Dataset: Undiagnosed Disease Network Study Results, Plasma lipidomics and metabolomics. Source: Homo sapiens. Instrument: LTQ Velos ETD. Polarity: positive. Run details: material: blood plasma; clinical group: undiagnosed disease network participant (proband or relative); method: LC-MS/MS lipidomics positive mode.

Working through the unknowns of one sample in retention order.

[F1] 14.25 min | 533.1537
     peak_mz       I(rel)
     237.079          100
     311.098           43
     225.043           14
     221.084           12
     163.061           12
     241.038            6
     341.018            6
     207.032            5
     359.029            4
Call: Ranked ion formulas (unconfirmed): C20H29N4O11S+ (score 0.23, explains 100%).

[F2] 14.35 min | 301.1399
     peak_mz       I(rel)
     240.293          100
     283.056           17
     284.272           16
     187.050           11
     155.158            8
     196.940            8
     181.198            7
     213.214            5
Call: The ion is C16H22NaO4+. Another ion of the same compound would help confirm this. Some main peaks are unassigned, so the spectrum may be mixed.

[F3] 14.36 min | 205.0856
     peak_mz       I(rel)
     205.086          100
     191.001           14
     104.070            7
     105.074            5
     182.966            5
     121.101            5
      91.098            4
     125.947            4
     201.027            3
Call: Tentative composition C12H13O3+. This scan alone may not settle the call.

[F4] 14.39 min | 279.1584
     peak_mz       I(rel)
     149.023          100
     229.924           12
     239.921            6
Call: Ion C16H23O4+, likely [M+H]+ of C16H22O4; structure open. Likely class: Benzene and substituted derivatives. (p = 0.92).
Candidates for C16H22O4 [M+H]+, with the chance of each: 30% Dibutyl phthalate, CCCCOC(=O)c1ccccc1C(=O)OCCCC; 8% Diisobutyl phthalate, CC(C)COC(=O)c1ccccc1C(=O)OCC(C)C; 5% MEHP, CCCCC(CC)COC(=O)c1ccccc1C(=O)O; 5% Octyl hydrogen phthalate, CCCCCCCCOC(=O)c1ccccc1C(=O)O; 52% not listed

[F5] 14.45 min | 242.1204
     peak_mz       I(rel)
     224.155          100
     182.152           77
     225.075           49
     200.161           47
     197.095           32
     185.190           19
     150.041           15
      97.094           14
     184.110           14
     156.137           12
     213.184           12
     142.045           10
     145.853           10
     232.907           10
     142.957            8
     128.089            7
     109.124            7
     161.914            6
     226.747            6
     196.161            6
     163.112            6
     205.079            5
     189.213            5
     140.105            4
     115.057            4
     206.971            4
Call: Tentative composition C12H20NO2S+. This scan alone may not settle the call. Some main peaks are unassigned, so the spectrum may be mixed.

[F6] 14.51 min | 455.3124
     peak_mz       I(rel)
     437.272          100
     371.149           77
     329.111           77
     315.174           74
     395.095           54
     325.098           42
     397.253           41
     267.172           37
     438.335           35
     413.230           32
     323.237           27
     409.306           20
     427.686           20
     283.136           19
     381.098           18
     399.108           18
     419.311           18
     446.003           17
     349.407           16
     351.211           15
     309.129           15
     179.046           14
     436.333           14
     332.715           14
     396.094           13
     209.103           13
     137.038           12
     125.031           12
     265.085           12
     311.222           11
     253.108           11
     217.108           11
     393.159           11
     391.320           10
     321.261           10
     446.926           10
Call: Tentative composition C27H44NaO4+. Another ion of the same compound would help confirm this.

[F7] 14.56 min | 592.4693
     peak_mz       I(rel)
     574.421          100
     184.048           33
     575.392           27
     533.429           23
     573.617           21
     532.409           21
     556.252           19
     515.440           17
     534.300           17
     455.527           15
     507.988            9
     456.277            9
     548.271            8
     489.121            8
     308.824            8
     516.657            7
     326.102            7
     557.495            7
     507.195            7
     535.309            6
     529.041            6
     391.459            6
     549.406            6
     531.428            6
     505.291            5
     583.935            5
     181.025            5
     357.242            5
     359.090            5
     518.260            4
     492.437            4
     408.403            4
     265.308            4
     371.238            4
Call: The ion is C32H67NO6P+. This scan alone may not settle the call. Some main peaks are unassigned, so the spectrum may be mixed.

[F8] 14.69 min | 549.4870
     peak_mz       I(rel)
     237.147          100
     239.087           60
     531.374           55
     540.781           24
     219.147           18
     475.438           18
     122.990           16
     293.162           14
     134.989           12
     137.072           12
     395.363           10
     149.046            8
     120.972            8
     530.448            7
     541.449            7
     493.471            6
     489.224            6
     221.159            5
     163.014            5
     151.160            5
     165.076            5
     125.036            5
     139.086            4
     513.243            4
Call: The ion is C35H65O4+. This scan alone may not settle the call.

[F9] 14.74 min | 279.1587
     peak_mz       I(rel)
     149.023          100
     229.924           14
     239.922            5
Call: Ion C16H23O4+, likely [M+H]+ of C16H22O4; structure open. (p = 0.92).
Candidates for C16H22O4 [M+H]+, with the chance of each: 30% Dibutyl phthalate, CCCCOC(=O)c1ccccc1C(=O)OCCCC; 8% Diisobutyl phthalate, CC(C)COC(=O)c1ccccc1C(=O)OCC(C)C; 5% MEHP, CCCCC(CC)COC(=O)c1ccccc1C(=O)O; 5% Octyl hydrogen phthalate, CCCCCCCCOC(=O)c1ccccc1C(=O)O; 52% not listed

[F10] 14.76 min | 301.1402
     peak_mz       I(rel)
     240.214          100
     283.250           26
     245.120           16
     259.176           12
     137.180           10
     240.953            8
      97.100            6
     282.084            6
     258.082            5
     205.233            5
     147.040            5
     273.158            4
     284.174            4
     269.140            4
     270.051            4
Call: Tentative composition C16H22NaO4+. This scan alone may not settle the call. Some main peaks are unassigned, so the spectrum may be mixed.

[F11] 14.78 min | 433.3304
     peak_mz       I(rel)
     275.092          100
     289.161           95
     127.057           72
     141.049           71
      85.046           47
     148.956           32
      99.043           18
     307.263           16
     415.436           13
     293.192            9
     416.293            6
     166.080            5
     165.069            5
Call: Tentative composition C27H45O4+. This scan alone may not settle the call. Some main peaks are unassigned, so the spectrum may be mixed.

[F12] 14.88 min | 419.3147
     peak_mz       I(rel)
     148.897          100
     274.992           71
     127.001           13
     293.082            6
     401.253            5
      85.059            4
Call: Tentative composition C26H43O4+. This scan alone may not settle the call. Some main peaks are unassigned, so the spectrum may be mixed.

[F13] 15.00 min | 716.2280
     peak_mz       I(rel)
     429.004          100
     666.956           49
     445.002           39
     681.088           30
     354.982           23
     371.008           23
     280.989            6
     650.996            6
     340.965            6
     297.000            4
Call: Reads as siloxane background ion. This scan alone may not settle the call. (p = 0.93)

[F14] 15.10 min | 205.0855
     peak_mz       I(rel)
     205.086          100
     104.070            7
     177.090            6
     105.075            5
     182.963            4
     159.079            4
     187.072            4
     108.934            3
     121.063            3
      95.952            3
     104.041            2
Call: Mass differences fit CO to 177.090. The ion is C12H13O3+.

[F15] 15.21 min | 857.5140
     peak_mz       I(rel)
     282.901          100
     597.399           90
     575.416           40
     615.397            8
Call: Tentative composition C43H79NaO13P+. This scan alone may not settle the call. (p = 0.79)

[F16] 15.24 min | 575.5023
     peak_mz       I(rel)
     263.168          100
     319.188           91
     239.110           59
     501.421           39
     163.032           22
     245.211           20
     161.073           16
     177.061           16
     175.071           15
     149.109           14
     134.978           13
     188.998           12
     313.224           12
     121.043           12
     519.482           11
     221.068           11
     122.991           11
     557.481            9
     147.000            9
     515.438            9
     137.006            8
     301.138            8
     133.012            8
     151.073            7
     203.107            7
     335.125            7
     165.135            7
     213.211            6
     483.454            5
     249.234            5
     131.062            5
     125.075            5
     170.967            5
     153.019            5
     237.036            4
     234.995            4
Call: The ion is C37H67O4+. This scan alone may not settle the call. Some main peaks are unassigned, so the spectrum may be mixed.
